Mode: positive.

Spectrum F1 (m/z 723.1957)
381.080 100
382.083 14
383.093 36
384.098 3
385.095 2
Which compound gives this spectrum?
Formula candidates: C27H40NaO21+ (score 0.17, explains 100%); C24H39N2O23+ (score 0.08, explains 100%). Elutes at 0.2 min.

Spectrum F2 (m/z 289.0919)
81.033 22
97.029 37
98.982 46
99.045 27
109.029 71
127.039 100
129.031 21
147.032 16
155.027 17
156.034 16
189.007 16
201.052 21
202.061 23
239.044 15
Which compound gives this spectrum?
Ion formula C12H17O8+; adduct and structure open. Elutes at 0.3 min.

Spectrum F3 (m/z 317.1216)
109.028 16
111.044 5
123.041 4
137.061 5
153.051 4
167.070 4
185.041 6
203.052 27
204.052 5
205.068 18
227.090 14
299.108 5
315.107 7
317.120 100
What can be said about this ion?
Formula candidates: C12H22NaO8+ (score 0.19, explains 56%). Elutes at 0.4 min.

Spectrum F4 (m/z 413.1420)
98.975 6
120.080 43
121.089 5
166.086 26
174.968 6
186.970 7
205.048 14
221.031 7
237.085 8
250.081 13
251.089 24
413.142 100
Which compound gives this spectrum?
Neutral losses: C6H10O5 to 251.089. By mass alone: 120.080 C8H10N+. Often a marker: 120.080 (phenylalanine immonium); isomers are possible. Elutes at 0.5 min.

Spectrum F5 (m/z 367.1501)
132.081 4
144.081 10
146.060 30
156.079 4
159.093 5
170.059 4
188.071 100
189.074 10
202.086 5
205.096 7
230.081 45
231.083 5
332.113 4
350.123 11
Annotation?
[M+H]+ of C17H22N2O7; a weak lead is 1-beta-D-Glucopyranosyl-L-tryptophan, NC(Cc1cn(C2OC(CO)C(O)C(O)C2O)c2ccccc12)C(=O)O or something close to it. (p = 0.62). Elutes at 0.5 min.
Peak assignments: 144.081: C10H10N+; 146.060: C9H8NO+; 159.093: C10H11N2+; 188.071: C11H10NO2+; 202.086: C12H12NO2+; 205.096: C11H13N2O2+; 230.081: C13H12NO3+; 350.123: C17H20NO7+
Chance of each structure for C17H22N2O7 [M+H]+: Tryptophan 2-C-mannoside, NC(Cc1c(C2OC(CO)C(O)C(O)C2O)[nH]c2ccccc12)C(=O)O: 29%; 1-beta-D-Glucopyranosyl-L-tryptophan, NC(Cc1cn(C2OC(CO)C(O)C(O)C2O)c2ccccc12)C(=O)O: 9%; NC(Cc1c[nH]c2ccccc12)C(=O)OC1C(O)OC(CO)C(O)C1O: 4%; none of these: 58%

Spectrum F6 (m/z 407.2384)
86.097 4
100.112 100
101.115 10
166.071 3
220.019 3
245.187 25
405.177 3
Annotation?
By mass alone: 100.112 C6H14N+. Formula candidates: C18H35N2O8+ (score 0.30, explains 74%). Elutes at 0.8 min.

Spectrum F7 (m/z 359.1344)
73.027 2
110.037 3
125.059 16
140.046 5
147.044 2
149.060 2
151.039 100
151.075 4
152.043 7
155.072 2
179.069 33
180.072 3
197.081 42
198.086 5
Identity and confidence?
Neutral losses: C6H10O5 to 197.081. By mass alone: 140.046 C5H6N3O2+. Elutes at 1.1 min.

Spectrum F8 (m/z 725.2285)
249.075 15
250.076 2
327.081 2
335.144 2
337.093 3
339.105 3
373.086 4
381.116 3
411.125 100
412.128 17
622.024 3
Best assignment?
Tentative composition C31H42NaO18+. (p = 0.73). Elutes at 1.6 min.
Peak assignments: 249.075: C13H13O5+; 411.125: C17H24NaO10+

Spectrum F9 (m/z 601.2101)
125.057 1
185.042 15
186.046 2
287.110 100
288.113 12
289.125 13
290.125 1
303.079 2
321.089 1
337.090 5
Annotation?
Unassigned. Elutes at 1.7 min.

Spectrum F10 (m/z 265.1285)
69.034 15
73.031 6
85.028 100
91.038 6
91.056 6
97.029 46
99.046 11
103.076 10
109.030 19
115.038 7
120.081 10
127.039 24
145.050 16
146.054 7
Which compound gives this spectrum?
Likely formula C11H20O7 ([M+H]+, ion C11H21O7+). (p = 0.90). Elutes at 1.8 min.
Peak assignments: 69.034: C4H5O+; 85.028: C4H5O2+; 91.038: C3H7O3+; 97.029: C5H5O2+; 103.076: C5H11O2+; 127.039: C6H7O3+; 145.050: C6H9O4+

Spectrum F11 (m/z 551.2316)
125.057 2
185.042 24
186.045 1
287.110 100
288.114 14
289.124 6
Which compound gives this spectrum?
Tentative composition C22H40NaO14+. (p = 0.70). Elutes at 1.8 min.
Peak assignments: 185.042: C6H10NaO5+; 287.110: C11H20NaO7+

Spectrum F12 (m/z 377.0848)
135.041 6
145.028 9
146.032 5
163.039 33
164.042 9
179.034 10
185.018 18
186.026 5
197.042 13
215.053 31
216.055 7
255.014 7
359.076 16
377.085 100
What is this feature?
[M+Na]+ of C16H18O9, probably Chlorogenic Acid, O=C(C=Cc1ccc(O)c(O)c1)OC1CC(O)(C(=O)O)CC(O)C1O. Likely class: Organooxygen compounds. (p = 0.73). Elutes at 2.5 min.
Peak assignments: 135.041: C6H8NaO2+; 145.028: C9H5O2+; 163.039: C9H7O3+ caffeoyl acylium; 179.034: C9H7O4+ (piece *OC(=O)C=Cc1ccc(O)c(O)c1); 197.042: C7H10NaO5+; 215.053: C7H12NaO6+; 255.014: C10H7O8+; 377.085: C16H18NaO9+ precursor
Chance of each structure for C16H18O9 [M+Na]+: Chlorogenic Acid, O=C(C=Cc1ccc(O)c(O)c1)OC1CC(O)(C(=O)O)CC(O)C1O: 73%; Cryptochlorogenic acid, O=C(C=Cc1ccc(O)c(O)c1)OC1C(O)CC(O)(C(=O)O)CC1O: 5%; 1-Caffeoylquinic acid, O=C(C=Cc1ccc(O)c(O)c1)OC1(C(=O)O)CC(O)C(O)C(O)C1: 3%; none of these: 19%

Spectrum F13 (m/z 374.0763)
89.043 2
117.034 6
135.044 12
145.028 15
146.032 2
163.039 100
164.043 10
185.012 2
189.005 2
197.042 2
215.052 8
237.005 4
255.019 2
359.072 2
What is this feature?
Unassigned. Elutes at 2.5 min.

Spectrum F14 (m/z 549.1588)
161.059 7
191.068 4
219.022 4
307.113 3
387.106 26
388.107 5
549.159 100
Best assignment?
Tentative composition C24H30NaO13+. (p = 0.72). Elutes at 2.9 min.
Peak assignments: 191.068: C9H12NaO3+; 387.106: C18H20NaO8+; 549.159: C24H30NaO13+ precursor

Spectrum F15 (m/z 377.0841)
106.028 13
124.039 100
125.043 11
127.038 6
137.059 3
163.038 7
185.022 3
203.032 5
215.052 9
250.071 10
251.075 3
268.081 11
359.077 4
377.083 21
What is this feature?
Ion formula C16H18NaO9+; adduct and structure open. This ion alone may not settle the call. Much of the strong signal is not assigned to this ion. Elutes at 3.1 min.

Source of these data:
Species named by the depositors: Homo sapiens
MS platform: maXis
Study design: A foodomics reference dataset profiling metabolites of many foods, beverages, feces and plasma by untargeted LC-MS/MS. Each run is a different food item, so there is no designed comparison between conditions.
Sample metadata: extract: ethanol; material: pear.A; method: C18 RP-UHPLC, positive polarity, Bruker maXis Impact
Data set: CIAO C18-LC-MS/MS Positive Polarity
